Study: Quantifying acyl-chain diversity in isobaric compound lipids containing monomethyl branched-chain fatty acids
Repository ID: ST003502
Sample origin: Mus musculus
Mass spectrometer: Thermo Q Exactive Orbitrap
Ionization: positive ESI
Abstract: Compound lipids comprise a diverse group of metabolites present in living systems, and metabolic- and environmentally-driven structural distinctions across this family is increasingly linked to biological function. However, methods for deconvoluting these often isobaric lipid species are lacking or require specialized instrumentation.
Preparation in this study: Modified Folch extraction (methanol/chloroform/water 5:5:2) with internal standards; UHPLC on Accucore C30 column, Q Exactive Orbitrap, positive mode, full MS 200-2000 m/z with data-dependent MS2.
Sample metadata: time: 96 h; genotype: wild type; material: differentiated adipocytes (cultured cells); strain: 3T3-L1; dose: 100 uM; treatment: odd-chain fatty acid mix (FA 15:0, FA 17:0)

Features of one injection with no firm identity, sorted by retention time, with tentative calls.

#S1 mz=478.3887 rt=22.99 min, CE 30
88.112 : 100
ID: Tentative composition C29H52NO4+. (p = 0.81).
Peaks:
- 88.112 C5H14N+

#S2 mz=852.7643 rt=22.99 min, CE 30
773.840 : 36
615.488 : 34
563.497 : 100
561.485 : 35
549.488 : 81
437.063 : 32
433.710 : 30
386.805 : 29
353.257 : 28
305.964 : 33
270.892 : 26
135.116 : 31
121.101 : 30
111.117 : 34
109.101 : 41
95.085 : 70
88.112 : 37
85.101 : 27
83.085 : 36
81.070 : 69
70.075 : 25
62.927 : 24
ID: Tentative composition C52H102NO7+. This scan alone may not settle the call. (p = 0.79).
Peaks:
- 81.070 C6H9+
- 83.085 C6H11+
- 85.101 C6H13+
- 95.085 C7H11+
- 109.101 C8H13+
- 111.117 C8H15+
- 121.101 C9H13+
- 135.116 C10H15+
- 549.488 C35H65O4+

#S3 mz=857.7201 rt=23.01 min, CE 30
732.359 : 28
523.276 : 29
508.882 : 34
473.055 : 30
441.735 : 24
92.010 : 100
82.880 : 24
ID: Tentative composition C52H98NaO7+. This ion alone may not settle the call. Some main peaks are unassigned, so the spectrum may be mixed.

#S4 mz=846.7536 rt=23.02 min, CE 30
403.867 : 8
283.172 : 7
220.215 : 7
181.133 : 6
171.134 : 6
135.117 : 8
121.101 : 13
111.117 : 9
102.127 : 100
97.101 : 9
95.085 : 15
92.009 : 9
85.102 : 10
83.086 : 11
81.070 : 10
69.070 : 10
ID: Tentative composition C53H100NO6+. (p = 0.88).
Peaks:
- 69.070 C5H9+
- 81.070 C6H9+
- 83.086 C6H11+
- 85.102 C6H13+
- 95.085 C7H11+
- 97.101 C7H13+
- 111.117 C8H15+
- 121.101 C9H13+
- 135.117 C10H15+

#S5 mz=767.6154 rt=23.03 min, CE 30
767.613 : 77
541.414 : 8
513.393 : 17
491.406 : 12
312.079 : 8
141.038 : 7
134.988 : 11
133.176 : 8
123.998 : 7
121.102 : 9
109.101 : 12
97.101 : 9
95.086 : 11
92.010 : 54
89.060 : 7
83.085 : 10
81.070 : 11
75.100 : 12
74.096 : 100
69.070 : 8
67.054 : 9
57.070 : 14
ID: Ion formula C47H84NaO6+; adduct and structure open. Class: Glycerolipids. (p = 0.94).
Peaks:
- 57.070 C4H9+
- 67.054 C5H7+
- 69.070 C5H9+
- 81.070 C6H9+
- 83.085 C6H11+
- 95.086 C7H11+
- 97.101 C7H13+
- 109.101 C8H13+
- 121.102 C9H13+
- 491.406 C29H56NaO4+
- 513.393 C33H53O4+
- 767.613 C47H84NaO6+ precursor

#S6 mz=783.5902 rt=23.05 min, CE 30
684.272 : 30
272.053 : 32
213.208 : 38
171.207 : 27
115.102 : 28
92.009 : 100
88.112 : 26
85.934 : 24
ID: Tentative composition C47H84KO6+. This ion alone may not settle the call. Some main peaks are unassigned, so the spectrum may be mixed.

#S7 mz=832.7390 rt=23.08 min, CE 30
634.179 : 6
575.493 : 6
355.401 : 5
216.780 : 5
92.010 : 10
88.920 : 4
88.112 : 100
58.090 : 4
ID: Tentative composition C52H98NO6+. (p = 0.54)

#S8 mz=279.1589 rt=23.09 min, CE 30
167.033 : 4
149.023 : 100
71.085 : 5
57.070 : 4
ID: [M+H]+ of C16H22O4; best candidate, uncertain: MEHP, CCCCC(CC)COC(=O)c1ccccc1C(=O)O. Class: Benzene and substituted derivatives. (p = 0.67).
Ranked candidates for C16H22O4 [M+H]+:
- MEHP, CCCCC(CC)COC(=O)c1ccccc1C(=O)O (67%)
- Octyl hydrogen phthalate, CCCCCCCCOC(=O)c1ccccc1C(=O)O (4%)
- something else (29%)
Peaks:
- 57.070 C4H9+
- 71.085 C5H11+
- 149.023 C8H5O3+

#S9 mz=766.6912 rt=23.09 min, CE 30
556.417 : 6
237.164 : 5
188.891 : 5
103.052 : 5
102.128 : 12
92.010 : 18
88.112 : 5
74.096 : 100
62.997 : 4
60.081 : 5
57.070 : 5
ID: Tentative composition C47H92NO6+. (p = 0.60).
Peaks:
- 57.070 C4H9+

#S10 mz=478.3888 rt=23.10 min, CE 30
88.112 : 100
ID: Tentative composition C29H52NO4+. (p = 0.81).
Peaks:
- 88.112 C5H14N+

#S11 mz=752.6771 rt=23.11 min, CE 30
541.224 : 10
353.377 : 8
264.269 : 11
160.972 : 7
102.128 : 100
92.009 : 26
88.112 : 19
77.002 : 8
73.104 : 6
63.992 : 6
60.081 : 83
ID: Tentative composition C46H90NO6+. (p = 0.71).
Peaks:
- 353.377 C24H49O+

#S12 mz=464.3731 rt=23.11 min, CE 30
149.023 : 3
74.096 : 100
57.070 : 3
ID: Tentative composition C28H50NO4+. (p = 0.78).
Peaks:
- 74.096 C4H12N+

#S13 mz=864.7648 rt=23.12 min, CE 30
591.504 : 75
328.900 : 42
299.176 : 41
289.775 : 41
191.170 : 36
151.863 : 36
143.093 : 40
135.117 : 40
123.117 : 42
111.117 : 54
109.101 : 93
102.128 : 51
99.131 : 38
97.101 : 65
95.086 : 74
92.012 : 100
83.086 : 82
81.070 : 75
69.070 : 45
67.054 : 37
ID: Tentative composition C53H102NO7+. Class: Glycerolipids. This scan alone may not settle the call. (p = 0.90).
Peaks:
- 67.054 C5H7+
- 69.070 C5H9+
- 81.070 C6H9+
- 83.086 C6H11+
- 95.086 C7H11+
- 97.101 C7H13+
- 109.101 C8H13+
- 111.117 C8H15+
- 123.117 C9H15+
- 135.117 C10H15+

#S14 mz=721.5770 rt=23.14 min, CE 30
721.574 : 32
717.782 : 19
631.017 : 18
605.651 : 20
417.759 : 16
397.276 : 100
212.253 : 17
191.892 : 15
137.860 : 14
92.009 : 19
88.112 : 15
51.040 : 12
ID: Tentative composition C42H82NaO5S+. This ion alone may not settle the call.

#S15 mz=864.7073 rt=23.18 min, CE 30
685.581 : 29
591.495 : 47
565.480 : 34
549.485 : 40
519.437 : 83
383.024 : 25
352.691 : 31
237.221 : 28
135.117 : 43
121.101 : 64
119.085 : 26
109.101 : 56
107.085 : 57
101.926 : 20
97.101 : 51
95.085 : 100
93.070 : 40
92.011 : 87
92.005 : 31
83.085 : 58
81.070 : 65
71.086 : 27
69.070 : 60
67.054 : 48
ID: Tentative composition C55H94NO6+.
Peaks:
- 67.054 C5H7+
- 69.070 C5H9+
- 71.086 C5H11+
- 81.070 C6H9+
- 83.085 C6H11+
- 93.070 C7H9+
- 95.085 C7H11+
- 97.101 C7H13+
- 107.085 C8H11+
- 109.101 C8H13+
- 119.085 C9H11+
- 121.101 C9H13+
- 135.117 C10H15+
- 237.221 C16H29O+
- 549.485 C35H65O4+
- 565.480 C35H65O5+

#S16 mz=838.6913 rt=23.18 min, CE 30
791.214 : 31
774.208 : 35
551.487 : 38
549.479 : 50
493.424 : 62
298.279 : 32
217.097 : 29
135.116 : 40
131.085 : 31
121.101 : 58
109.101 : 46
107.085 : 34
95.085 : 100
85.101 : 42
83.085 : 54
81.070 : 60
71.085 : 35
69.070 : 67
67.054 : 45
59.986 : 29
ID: Tentative composition C53H92NO6+.
Peaks:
- 67.054 C5H7+
- 69.070 C5H9+
- 71.085 C5H11+
- 81.070 C6H9+
- 83.085 C6H11+
- 85.101 C6H13+
- 95.085 C7H11+
- 107.085 C8H11+
- 109.101 C8H13+
- 121.101 C9H13+
- 131.085 C10H11+
- 135.116 C10H15+
- 493.424 C31H57O4+
